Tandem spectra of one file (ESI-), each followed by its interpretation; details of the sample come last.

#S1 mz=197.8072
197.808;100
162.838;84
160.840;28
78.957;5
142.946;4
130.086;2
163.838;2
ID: Reads as inorganic or metal-containing ion. Estimated probability 0.80. tR 159 s. Energy setting: 30.

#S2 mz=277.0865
148.043;100 C5H10NO2S-
259.074;56 C10H15N2O4S-
167.081;39 C8H11N2O2-
215.087;21
277.089;14
185.093;14
211.072;9
232.871;9
128.034;7 C5H6NO3-
260.078;7
236.931;6
137.069;6
91.125;6
50.020;5
ID: Likely gamma-Glutamylmethionine, CSCCC(NC(=O)CCC(N)C(=O)O)C(=O)O or a close isomer (C10H18N2O5S, [M-H]-). Estimated probability 0.80. tR 161 s. Energy setting: 30.
Structure candidates for C10H18N2O5S [M-H]-, most likely first: Glu-Met, CSCCC(NC(=O)C(N)CCC(=O)O)C(=O)O: 0.30; gamma-Glutamylmethionine, CSCCC(NC(=O)CCC(N)C(=O)O)C(=O)O: 0.24; not listed: 0.46

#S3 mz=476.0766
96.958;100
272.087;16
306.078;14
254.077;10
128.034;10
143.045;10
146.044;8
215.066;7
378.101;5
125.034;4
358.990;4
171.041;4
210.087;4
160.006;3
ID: No annotation. tR 166 s. Energy setting: 30.

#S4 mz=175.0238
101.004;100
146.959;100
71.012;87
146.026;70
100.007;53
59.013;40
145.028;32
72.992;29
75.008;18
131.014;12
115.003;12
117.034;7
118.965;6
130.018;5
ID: Losses from the precursor: C2H4O2 to 115.003. tR 166 s. Energy setting: 30.

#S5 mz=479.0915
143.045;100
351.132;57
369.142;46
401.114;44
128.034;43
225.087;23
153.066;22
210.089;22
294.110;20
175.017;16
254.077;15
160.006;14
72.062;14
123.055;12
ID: Not annotated. tR 168 s. Energy setting: 30.

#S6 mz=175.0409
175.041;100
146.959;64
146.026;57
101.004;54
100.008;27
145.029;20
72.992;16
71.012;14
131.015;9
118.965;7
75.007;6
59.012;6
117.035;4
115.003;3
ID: Losses from the precursor: CH2O to 145.029, C2H5NO2 to 100.008. tR 169 s. Energy setting: 30.

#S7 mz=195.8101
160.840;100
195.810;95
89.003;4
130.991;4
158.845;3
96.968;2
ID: Reads as inorganic or metal-containing ion. Estimated probability 0.80. tR 170 s. Energy setting: 30.

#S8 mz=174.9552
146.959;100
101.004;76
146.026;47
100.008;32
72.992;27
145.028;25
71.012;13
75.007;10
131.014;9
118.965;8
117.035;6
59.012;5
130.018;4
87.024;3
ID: Losses from the precursor: CO to 146.959. tR 170 s. Energy setting: 30.

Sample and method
Organism: Homo sapiens
Acquired on: Agilent 6545 QTOF
Run details: extract: 80% methanol; strain: MDA-MB-231; genotype: control (empty vector); material: breast cancer cells; chromatography: Reversed phase; Agilent InfityLab Poroshell 120 SB-C18 (100 x 2.1mm, 2.7um)
Project: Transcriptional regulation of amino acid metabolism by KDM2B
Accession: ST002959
